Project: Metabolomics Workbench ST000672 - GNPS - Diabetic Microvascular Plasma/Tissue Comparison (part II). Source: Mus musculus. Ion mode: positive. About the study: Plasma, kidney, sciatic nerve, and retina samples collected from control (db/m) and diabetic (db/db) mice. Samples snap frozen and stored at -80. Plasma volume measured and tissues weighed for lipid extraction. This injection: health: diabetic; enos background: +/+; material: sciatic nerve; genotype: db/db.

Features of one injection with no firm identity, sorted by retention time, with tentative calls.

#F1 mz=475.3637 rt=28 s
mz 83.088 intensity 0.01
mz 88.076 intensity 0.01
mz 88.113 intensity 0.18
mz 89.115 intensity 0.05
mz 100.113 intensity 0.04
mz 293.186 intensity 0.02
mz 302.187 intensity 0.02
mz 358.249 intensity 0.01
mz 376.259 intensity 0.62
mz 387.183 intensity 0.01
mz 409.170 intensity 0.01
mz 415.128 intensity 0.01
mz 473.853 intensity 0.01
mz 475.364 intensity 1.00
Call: Formula candidates: C27H47N4O3+ 0.15. Low-mass fragments fit 100.113 C6H14N+, 88.113 C5H14N+.

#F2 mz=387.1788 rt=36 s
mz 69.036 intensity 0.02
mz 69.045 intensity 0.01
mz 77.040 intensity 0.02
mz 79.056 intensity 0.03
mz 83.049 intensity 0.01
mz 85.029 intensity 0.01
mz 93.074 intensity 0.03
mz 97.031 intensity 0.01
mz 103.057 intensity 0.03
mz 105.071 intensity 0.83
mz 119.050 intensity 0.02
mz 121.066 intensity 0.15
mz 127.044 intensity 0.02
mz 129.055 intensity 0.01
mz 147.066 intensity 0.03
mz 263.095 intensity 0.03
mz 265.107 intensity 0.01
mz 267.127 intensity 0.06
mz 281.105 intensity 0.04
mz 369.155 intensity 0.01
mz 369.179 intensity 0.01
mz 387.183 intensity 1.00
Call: Composition C22H27O6+; not identified further. A better scan would help confirm this.

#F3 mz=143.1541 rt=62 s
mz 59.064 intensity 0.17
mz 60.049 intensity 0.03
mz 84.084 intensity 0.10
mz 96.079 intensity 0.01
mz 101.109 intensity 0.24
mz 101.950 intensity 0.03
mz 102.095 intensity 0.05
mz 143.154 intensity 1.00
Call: Best ion formula, uncertain: C8H19N2+. This spectrum alone may not be enough to confirm it.

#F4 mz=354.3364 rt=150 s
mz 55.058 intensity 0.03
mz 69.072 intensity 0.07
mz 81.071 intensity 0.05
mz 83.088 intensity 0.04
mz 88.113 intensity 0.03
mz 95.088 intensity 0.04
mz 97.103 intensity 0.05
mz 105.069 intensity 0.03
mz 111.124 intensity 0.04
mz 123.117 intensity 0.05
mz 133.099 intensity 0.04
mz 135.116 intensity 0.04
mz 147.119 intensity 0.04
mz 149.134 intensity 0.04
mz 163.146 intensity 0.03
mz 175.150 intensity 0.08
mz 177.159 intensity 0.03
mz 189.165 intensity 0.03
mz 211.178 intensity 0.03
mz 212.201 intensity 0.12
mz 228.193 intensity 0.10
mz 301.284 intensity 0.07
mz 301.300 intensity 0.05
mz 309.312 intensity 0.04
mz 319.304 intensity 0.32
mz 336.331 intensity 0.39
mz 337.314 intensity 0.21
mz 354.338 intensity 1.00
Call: Composition C22H44NO2+; not identified further. A better scan would help confirm this.

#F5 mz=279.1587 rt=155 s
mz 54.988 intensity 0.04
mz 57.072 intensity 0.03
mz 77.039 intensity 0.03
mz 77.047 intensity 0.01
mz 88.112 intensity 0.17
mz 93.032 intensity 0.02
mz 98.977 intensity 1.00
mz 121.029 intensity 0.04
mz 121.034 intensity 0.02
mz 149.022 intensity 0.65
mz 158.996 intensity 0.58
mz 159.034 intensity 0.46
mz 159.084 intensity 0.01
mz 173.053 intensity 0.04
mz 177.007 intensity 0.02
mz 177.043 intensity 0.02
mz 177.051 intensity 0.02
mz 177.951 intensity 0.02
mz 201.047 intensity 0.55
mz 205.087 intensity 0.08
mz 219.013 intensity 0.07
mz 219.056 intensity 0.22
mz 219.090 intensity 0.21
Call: Likely calcium adduct ion: CaC10H27N2O4+. (p = 0.73)

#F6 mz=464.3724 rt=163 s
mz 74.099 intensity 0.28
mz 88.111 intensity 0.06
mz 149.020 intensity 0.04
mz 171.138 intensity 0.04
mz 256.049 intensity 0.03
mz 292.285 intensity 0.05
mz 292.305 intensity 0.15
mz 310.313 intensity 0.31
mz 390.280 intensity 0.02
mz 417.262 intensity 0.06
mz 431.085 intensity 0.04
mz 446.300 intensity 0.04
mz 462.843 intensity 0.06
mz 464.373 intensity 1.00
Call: Best ion formula, uncertain: C28H50NO4+. A better scan would help confirm this.

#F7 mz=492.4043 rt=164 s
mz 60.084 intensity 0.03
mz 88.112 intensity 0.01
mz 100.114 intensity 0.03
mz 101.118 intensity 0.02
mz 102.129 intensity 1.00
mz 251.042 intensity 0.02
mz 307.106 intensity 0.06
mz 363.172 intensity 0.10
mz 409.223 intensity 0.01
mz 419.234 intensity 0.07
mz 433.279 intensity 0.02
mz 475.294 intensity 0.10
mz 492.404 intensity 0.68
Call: Formula candidates: C30H54NO4+ 0.24. Low-mass fragments fit 102.129 C6H16N+.

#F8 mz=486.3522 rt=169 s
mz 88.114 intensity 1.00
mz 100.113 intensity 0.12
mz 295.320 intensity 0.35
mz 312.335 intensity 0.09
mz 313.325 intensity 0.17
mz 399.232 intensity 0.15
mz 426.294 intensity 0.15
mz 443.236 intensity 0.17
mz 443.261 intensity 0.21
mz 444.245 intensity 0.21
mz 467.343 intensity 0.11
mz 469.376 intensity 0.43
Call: Best ion formula, uncertain: C28H49NNaO4+. This ion alone may not settle the call.

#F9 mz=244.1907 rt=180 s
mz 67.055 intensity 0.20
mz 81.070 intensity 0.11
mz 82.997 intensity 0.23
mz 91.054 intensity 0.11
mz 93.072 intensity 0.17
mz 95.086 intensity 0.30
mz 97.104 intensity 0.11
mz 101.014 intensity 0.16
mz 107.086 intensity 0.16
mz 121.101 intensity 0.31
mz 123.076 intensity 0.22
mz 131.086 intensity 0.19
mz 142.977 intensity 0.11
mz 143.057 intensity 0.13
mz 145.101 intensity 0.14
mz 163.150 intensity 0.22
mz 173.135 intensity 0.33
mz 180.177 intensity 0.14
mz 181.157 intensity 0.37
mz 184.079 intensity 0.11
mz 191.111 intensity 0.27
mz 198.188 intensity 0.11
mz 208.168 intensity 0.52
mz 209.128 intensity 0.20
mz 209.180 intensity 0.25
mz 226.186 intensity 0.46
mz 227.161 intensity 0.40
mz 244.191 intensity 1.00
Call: Best ion formula, uncertain: C13H26NO3+.

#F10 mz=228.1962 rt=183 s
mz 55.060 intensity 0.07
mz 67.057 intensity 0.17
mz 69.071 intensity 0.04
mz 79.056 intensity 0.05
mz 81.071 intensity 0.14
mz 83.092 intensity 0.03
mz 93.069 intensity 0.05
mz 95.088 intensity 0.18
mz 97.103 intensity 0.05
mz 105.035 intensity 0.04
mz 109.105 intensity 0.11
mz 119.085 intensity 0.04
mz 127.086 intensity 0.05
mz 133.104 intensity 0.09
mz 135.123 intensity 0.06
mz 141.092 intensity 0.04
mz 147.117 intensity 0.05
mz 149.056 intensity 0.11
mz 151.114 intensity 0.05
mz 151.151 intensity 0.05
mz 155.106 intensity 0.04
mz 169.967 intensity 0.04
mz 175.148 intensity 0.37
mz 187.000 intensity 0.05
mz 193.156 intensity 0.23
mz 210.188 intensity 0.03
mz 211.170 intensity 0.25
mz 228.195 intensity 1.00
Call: Composition C13H26NO2+; not identified further. A better scan would help confirm this.

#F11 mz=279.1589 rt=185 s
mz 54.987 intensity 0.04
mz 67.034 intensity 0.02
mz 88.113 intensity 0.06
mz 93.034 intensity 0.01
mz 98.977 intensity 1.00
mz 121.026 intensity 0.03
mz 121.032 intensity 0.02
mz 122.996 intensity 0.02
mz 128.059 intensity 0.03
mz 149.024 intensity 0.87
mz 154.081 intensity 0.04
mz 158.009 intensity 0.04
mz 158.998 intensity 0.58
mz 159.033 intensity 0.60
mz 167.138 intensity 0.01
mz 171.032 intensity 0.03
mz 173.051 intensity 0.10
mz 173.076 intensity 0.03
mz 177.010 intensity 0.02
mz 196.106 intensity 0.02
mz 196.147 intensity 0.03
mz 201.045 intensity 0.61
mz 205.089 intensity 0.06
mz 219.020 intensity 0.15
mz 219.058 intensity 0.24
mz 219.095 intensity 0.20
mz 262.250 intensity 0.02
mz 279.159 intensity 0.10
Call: Best ion formula, uncertain: C16H23O4+. May be an in-source fragment. Much of the strong signal is not assigned to this ion.

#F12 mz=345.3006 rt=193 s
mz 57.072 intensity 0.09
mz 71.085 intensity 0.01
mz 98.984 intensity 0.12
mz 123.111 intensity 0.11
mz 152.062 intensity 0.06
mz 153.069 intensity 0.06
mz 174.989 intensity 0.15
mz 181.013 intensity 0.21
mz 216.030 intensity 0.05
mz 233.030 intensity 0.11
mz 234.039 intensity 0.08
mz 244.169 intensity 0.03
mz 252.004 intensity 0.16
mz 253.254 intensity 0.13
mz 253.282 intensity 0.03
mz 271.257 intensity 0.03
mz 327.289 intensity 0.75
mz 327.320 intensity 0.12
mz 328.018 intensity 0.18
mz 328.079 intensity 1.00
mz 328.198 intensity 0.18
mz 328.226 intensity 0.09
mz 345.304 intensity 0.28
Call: Peaks explained: 327.289 C20H39O3+, 253.254 C17H33O+. Composition C20H41O4+; not identified further. Much of the strong signal is not assigned to this ion.

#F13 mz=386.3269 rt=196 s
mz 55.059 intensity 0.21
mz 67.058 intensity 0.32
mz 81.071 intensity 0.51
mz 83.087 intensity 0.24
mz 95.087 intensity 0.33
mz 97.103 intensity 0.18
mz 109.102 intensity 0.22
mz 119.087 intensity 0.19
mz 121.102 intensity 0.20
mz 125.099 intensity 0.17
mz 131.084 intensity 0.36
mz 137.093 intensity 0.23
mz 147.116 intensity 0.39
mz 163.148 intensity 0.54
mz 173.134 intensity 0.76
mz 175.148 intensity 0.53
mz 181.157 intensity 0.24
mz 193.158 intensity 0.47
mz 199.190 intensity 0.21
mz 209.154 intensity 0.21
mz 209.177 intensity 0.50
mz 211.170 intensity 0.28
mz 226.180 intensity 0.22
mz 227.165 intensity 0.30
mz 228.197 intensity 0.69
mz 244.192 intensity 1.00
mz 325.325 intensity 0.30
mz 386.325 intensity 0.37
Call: Formula candidates: C22H44NO4+ 0.69. Low-mass fragments fit 173.134 C13H17+, 163.148 C12H19+, 121.102 C9H13+, 119.087 C9H11+, 109.102 C8H13+, 95.087 C7H11+.

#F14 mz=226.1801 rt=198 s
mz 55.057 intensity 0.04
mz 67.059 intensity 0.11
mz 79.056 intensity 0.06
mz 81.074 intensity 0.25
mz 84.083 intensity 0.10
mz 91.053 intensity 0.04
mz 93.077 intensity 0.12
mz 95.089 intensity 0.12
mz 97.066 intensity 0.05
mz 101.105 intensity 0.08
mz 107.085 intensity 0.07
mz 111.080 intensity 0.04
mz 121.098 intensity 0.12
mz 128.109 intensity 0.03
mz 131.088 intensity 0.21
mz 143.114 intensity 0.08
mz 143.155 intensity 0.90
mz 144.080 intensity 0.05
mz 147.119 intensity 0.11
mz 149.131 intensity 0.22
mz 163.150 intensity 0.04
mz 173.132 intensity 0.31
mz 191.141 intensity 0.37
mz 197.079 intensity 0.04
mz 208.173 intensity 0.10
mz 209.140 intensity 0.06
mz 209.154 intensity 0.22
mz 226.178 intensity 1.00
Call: Losses from the precursor: NH3 to 209.154.

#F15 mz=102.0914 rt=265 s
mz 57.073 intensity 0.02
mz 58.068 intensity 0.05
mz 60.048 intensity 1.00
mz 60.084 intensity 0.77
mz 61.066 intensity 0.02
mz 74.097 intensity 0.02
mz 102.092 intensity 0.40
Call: Best ion formula, uncertain: C5H12NO+.

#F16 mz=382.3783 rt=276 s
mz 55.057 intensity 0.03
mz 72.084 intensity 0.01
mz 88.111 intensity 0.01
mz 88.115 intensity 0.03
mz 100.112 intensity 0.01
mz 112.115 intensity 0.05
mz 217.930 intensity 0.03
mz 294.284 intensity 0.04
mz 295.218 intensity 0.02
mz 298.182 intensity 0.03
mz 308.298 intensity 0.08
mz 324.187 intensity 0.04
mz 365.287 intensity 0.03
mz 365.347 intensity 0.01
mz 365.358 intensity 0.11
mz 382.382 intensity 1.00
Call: C23H48N3O+; most likely C23H47N3O as [M+H]+. No structure assigned.

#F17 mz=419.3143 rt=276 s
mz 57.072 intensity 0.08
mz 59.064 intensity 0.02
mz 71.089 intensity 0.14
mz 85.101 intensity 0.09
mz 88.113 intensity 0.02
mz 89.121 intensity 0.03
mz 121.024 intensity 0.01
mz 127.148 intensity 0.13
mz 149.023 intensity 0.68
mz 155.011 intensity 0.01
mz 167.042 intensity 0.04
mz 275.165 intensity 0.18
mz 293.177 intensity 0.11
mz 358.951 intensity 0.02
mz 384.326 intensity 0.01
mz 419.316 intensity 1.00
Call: Likely Diisononyl phthalate, CC(C)CCCCCCOC(=O)c1ccccc1C(=O)OCCCCCCC(C)C or a close isomer (C26H42O4, [M+H]+). (p = 0.76).
Candidates for C26H42O4 [M+H]+, with the chance of each: 0.76 Diisononyl phthalate, CC(C)CCCCCCOC(=O)c1ccccc1C(=O)OCCCCCCC(C)C; 0.08 Bis(3,5,5-trimethylhexyl) phthalate, CC(CCOC(=O)c1ccccc1C(=O)OCCC(C)CC(C)(C)C)CC(C)(C)C; 0.16 other

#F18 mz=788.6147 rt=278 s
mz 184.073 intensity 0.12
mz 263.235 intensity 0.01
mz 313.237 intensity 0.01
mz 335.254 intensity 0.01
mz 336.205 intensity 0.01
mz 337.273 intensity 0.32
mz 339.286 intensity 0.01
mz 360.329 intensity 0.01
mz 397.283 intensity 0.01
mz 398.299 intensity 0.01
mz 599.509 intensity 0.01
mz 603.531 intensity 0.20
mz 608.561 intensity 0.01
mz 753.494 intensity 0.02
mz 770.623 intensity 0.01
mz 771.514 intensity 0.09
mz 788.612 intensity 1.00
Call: C44H87NO8P+; most likely C44H86NO8P as [M+H]+. No structure assigned. A better scan would help confirm this. (p = 0.73)

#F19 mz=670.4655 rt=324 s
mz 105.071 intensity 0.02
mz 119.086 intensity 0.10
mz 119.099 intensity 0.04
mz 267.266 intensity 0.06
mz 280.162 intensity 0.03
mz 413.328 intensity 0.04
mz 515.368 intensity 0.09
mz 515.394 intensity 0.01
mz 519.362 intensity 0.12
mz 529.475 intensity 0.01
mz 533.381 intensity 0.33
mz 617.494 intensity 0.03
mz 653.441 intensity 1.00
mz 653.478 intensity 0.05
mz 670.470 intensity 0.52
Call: Main product ions: 653.441 C40H61O7+, 533.381 C32H53O6+, 119.086 C9H11+. C40H64NO7+; most likely C40H60O7 as [M+NH4]+. No structure assigned. (p = 0.78).
Candidates for C40H60O7 [M+NH4]+, with the chance of each: 0.30 CCCCCCCCCCCCCCCCCC(=O)OCC(O)C1OC(c2ccc(C)cc2)OC2COC(c3ccc(C)cc3)OC21; 0.03 CCCCCCCCCCCCCCCCCC(=O)OCC(O)C1OC(c2ccc(C)c(C)c2)OC2COC(c3ccccc3)OC21 (in silico); 0.03 CCCCCCCCCCCCCCCC(=O)OCC(O)C1OC(c2ccc(CC)cc2)OC2COC(c3ccc(CC)cc3)OC21 (in silico); 0.64 other
